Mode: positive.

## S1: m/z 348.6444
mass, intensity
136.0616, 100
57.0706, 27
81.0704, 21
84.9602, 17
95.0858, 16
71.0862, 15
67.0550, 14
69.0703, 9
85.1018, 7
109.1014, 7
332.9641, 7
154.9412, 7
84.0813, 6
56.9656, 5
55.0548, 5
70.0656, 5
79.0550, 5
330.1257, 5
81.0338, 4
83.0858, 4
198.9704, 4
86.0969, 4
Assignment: Fragments with one fitting formula: 109.1014 C8H13+, 95.0858 C7H11+, 85.1018 C6H13+, 84.0813 C5H10N+, 81.0704 C6H9+, 71.0862 C5H11+, 70.0656 C4H8N+, 69.0703 C5H9+, 67.0550 C5H7+, 57.0706 C4H9+, 55.0548 C4H7+. Observed at 353 s.

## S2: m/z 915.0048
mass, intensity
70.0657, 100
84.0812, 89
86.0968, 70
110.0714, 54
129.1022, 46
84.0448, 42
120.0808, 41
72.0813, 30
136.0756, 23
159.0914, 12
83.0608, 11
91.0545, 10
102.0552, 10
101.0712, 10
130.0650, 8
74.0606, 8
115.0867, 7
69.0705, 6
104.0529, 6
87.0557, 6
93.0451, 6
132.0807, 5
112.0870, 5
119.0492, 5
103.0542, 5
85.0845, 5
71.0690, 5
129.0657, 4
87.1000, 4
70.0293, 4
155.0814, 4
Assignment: Fragments with one fitting formula: 159.0914 C10H11N2+, 132.0807 C9H10N+, 130.0650 C9H8N+, 120.0808 C8H10N+, 115.0867 C5H11N2O+, 102.0552 C4H8NO2+, 101.0712 C4H9N2O+, 93.0451 C5H5N2+, 91.0545 C7H7+, 87.0557 C3H7N2O+, 86.0968 C5H12N+, 84.0812 C5H10N+, 84.0448 C4H6NO+, 83.0608 C4H7N2+, 74.0606 C3H8NO+, 72.0813 C4H10N+, 70.0657 C4H8N+, 69.0705 C5H9+. Observed at 356 s.

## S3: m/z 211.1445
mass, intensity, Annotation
211.1440, 100, C11H19N2O2+ (precursor)
88.9529, 57, 
70.0657, 55, C4H8N+
86.0968, 47, C5H12N+
84.9601, 45, 
84.0812, 39, C5H10N+
56.9655, 30, 
98.0603, 29, C5H8NO+
110.0603, 29, C6H8NO+
114.0663, 27, 
88.0762, 27, C4H10NO+
69.0705, 24, C5H9+
166.0862, 22, C9H12NO2+ loss of C2H7N
81.0702, 21, C6H9+
55.0550, 21, C4H7+
164.1068, 20, C10H14NO+ loss of CH5NO
67.0548, 19, C5H7+
113.9639, 19, 
194.1167, 18, C11H16NO2+ loss of NH3
57.0706, 17, C4H9+
95.0858, 17, C7H11+
93.0701, 17, C7H9+
177.1037, 16, 
195.1136, 16, C10H15N2O2+ loss of CH4
91.0543, 16, C7H7+
95.0495, 16, C6H7O+
86.9561, 16, 
135.0917, 15, C8H11N2+ loss of C3H8O2
194.0809, 15, 
149.1074, 15, C9H13N2+ loss of C2H6O2
111.0443, 14, C6H7O2+
79.0547, 13, C6H7+
192.1018, 13, 
83.0496, 13, C5H7O+
97.0653, 13, C6H9O+
105.0702, 13, C8H9+
Assignment: Ion formula probably C11H19N2O2+. (p = 0.66). Observed at 356 s.

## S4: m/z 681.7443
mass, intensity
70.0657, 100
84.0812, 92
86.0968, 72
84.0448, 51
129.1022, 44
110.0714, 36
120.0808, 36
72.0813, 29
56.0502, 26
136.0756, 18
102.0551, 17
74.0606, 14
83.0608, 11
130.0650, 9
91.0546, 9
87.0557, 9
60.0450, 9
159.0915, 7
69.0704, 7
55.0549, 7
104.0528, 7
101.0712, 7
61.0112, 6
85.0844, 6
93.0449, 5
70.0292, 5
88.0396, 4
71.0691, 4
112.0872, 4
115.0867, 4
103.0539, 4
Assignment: Fragments with one fitting formula: 159.0915 C10H11N2+, 130.0650 C9H8N+, 120.0808 C8H10N+, 102.0551 C4H8NO2+, 101.0712 C4H9N2O+, 93.0449 C5H5N2+, 91.0546 C7H7+, 87.0557 C3H7N2O+, 86.0968 C5H12N+, 84.0812 C5H10N+, 84.0448 C4H6NO+, 83.0608 C4H7N2+, 74.0606 C3H8NO+, 72.0813 C4H10N+, 70.0657 C4H8N+, 69.0704 C5H9+, 60.0450 C2H6NO+, 56.0502 C3H6N+, 55.0549 C4H7+. Observed at 356 s.

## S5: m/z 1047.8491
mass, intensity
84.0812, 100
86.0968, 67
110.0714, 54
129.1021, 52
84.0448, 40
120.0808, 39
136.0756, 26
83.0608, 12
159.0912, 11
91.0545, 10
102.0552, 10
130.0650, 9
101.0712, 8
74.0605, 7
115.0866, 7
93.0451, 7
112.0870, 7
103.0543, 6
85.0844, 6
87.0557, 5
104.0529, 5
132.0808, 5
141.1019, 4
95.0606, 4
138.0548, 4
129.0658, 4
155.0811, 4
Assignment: Fragments with one fitting formula: 159.0912 C10H11N2+, 130.0650 C9H8N+, 120.0808 C8H10N+, 115.0866 C5H11N2O+, 103.0543 C8H7+, 102.0552 C4H8NO2+, 101.0712 C4H9N2O+, 93.0451 C5H5N2+, 91.0545 C7H7+, 87.0557 C3H7N2O+, 86.0968 C5H12N+, 84.0812 C5H10N+, 84.0448 C4H6NO+, 83.0608 C4H7N2+, 74.0605 C3H8NO+. Observed at 357 s.

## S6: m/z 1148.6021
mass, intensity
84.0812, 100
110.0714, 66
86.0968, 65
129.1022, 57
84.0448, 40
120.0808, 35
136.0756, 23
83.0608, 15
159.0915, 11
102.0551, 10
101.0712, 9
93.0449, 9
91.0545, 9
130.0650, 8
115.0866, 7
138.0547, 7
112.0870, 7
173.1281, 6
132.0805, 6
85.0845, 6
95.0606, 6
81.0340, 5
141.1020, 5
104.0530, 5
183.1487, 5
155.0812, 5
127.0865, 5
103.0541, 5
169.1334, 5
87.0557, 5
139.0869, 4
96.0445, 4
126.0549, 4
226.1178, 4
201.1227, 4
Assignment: Fragments with one fitting formula: 159.0915 C10H11N2+, 132.0805 C9H10N+, 130.0650 C9H8N+, 120.0808 C8H10N+, 115.0866 C5H11N2O+, 102.0551 C4H8NO2+, 101.0712 C4H9N2O+, 95.0606 C5H7N2+, 93.0449 C5H5N2+, 91.0545 C7H7+, 86.0968 C5H12N+, 84.0812 C5H10N+, 84.0448 C4H6NO+, 83.0608 C4H7N2+, 81.0340 C5H5O+. Observed at 358 s.

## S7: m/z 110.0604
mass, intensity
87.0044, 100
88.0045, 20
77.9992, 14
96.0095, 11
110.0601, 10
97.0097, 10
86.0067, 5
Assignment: Ion formula probably C6H8NO+. Another ion of the same compound would help confirm this. Much of the strong signal is not assigned to this ion. Observed at 358 s.

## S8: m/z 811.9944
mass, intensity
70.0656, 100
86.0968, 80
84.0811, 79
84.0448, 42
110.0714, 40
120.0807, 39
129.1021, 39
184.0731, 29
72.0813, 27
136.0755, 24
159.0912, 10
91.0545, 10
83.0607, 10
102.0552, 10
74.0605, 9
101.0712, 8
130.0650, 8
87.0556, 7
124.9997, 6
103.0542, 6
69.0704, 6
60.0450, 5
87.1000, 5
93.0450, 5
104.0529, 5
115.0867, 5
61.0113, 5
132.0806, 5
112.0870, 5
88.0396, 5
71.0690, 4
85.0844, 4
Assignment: Fragments with one fitting formula: 159.0912 C10H11N2+, 130.0650 C9H8N+, 120.0807 C8H10N+, 103.0542 C8H7+, 102.0552 C4H8NO2+, 101.0712 C4H9N2O+, 93.0450 C5H5N2+, 91.0545 C7H7+, 87.0556 C3H7N2O+, 86.0968 C5H12N+, 84.0811 C5H10N+, 84.0448 C4H6NO+, 83.0607 C4H7N2+, 74.0605 C3H8NO+, 72.0813 C4H10N+, 70.0656 C4H8N+, 69.0704 C5H9+, 60.0450 C2H6NO+. Observed at 359 s.

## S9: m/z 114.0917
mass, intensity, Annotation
70.0657, 100, C4H8N+ loss of C2H4O
114.0914, 25, C6H12NO+ (precursor)
70.0293, 18, C3H4NO+ loss of C3H8
72.9376, 12, 
96.0083, 11, 
68.0500, 10, C4H6N+ loss of C2H6O
87.0444, 8, 
59.0497, 5, C3H7O+ loss of C3H5N
Assignment: Likely formula C6H11NO ([M+H]+, ion C6H12NO+). (p = 0.86). Observed at 359 s.
Candidates, with the chance of each: Aminocaproic acid, NCCCCCC(=O)O as [M+H-H2O]+ (0.07); 2,4,5-trimethyl-2,5-dihydro-1,3-oxazole, CC1=NC(C)OC1C as [M+H]+ (0.04); 2-[[(1E)-buta-1,3-dienyl]amino]ethanol, C=CC=CNCCO as [M+H]+ (0.03); not listed (0.86)

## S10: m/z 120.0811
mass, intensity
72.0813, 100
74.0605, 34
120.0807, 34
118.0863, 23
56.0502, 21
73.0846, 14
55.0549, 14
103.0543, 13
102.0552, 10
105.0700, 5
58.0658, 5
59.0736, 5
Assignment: The ion is C8H10N+. Observed at 360 s.

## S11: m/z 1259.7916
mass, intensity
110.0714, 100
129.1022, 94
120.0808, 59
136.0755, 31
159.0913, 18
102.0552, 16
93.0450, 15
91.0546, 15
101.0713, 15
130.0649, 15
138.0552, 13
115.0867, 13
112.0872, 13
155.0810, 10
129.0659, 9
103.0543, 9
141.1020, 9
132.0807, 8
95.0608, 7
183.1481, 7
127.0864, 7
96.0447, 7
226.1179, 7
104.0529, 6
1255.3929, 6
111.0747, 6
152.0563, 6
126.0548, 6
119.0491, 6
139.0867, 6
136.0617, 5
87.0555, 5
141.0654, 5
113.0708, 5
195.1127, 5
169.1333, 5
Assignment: Fragments with one fitting formula: 159.0913 C10H11N2+, 141.0654 C6H9N2O2+, 132.0807 C9H10N+, 130.0649 C9H8N+, 129.0659 C5H9N2O2+, 120.0808 C8H10N+, 115.0867 C5H11N2O+, 113.0708 C5H9N2O+, 103.0543 C8H7+, 102.0552 C4H8NO2+, 101.0713 C4H9N2O+, 95.0608 C5H7N2+, 93.0450 C5H5N2+, 91.0546 C7H7+, 87.0555 C3H7N2O+. Observed at 360 s.

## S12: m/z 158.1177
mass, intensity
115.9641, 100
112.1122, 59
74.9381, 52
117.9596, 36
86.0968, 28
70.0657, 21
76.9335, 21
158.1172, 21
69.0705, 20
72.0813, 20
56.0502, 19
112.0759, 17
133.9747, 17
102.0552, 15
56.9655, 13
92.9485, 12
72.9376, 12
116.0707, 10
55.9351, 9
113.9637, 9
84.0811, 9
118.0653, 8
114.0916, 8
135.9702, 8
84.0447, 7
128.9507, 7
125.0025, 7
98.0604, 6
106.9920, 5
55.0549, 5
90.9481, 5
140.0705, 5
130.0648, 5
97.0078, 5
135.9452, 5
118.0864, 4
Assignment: Likely formula C8H15NO2 ([M+H]+, ion C8H16NO2+). Much of the strong signal is not assigned to this ion. Observed at 362 s.

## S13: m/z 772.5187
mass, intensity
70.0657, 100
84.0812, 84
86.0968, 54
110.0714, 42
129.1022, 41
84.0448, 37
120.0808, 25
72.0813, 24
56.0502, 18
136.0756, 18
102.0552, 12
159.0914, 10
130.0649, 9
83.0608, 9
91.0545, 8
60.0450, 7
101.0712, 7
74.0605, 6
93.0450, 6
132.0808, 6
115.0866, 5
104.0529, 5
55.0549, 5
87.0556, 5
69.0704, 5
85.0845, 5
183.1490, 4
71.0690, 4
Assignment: Fragments with one fitting formula: 159.0914 C10H11N2+, 132.0808 C9H10N+, 130.0649 C9H8N+, 120.0808 C8H10N+, 115.0866 C5H11N2O+, 102.0552 C4H8NO2+, 101.0712 C4H9N2O+, 93.0450 C5H5N2+, 91.0545 C7H7+, 87.0556 C3H7N2O+, 86.0968 C5H12N+, 84.0812 C5H10N+, 84.0448 C4H6NO+, 83.0608 C4H7N2+, 74.0605 C3H8NO+, 72.0813 C4H10N+, 70.0657 C4H8N+, 60.0450 C2H6NO+, 56.0502 C3H6N+, 55.0549 C4H7+. Observed at 363 s.

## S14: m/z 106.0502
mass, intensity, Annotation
60.0450, 100, C2H6NO+ loss of CH2O2
88.0396, 14, C3H6NO2+ loss of H2O
58.0658, 11, 
79.0547, 10, 
104.1072, 8, 
60.9583, 7, 
103.0545, 6, 
80.0499, 6, 
87.0444, 5, 
95.0494, 4, 
106.0502, 4, C3H8NO3+ (precursor)
Assignment: Ion formula probably C3H8NO3+. (p = 0.64). Observed at 363 s.
Candidates for C3H7NO3 [M+H]+, with the chance of each: SERINE, NC(CO)C(=O)O (0.40); not listed (0.60)

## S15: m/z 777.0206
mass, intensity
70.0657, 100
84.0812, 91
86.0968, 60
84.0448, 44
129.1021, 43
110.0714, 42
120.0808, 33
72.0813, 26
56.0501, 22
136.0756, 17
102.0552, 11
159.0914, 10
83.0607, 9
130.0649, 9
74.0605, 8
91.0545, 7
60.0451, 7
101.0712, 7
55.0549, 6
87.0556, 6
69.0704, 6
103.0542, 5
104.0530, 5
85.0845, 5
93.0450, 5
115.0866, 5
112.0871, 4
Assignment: Fragments with one fitting formula: 159.0914 C10H11N2+, 130.0649 C9H8N+, 120.0808 C8H10N+, 103.0542 C8H7+, 102.0552 C4H8NO2+, 101.0712 C4H9N2O+, 93.0450 C5H5N2+, 91.0545 C7H7+, 87.0556 C3H7N2O+, 86.0968 C5H12N+, 84.0812 C5H10N+, 84.0448 C4H6NO+, 83.0607 C4H7N2+, 74.0605 C3H8NO+, 72.0813 C4H10N+, 70.0657 C4H8N+, 69.0704 C5H9+, 60.0451 C2H6NO+, 56.0501 C3H6N+, 55.0549 C4H7+. Observed at 364 s.

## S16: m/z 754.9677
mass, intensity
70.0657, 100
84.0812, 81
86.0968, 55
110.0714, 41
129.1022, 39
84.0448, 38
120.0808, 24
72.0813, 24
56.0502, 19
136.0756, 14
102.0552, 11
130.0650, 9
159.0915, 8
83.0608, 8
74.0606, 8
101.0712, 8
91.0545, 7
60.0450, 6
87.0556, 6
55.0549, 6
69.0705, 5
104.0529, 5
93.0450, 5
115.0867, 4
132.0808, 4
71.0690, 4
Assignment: Fragments with one fitting formula: 159.0915 C10H11N2+, 130.0650 C9H8N+, 120.0808 C8H10N+, 102.0552 C4H8NO2+, 101.0712 C4H9N2O+, 91.0545 C7H7+, 87.0556 C3H7N2O+, 86.0968 C5H12N+, 84.0812 C5H10N+, 84.0448 C4H6NO+, 83.0608 C4H7N2+, 74.0606 C3H8NO+, 72.0813 C4H10N+, 70.0657 C4H8N+, 60.0450 C2H6NO+, 56.0502 C3H6N+, 55.0549 C4H7+. Observed at 364 s.

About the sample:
Sample origin: Mus musculus
Instrument: Q Exactive Plus
Time: 17 days after infection
Strain: C3H/HeJ
Method: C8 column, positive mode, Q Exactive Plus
Material: liver
Treatment: infected, vehicle (water)
Health: acute Chagas disease
Title: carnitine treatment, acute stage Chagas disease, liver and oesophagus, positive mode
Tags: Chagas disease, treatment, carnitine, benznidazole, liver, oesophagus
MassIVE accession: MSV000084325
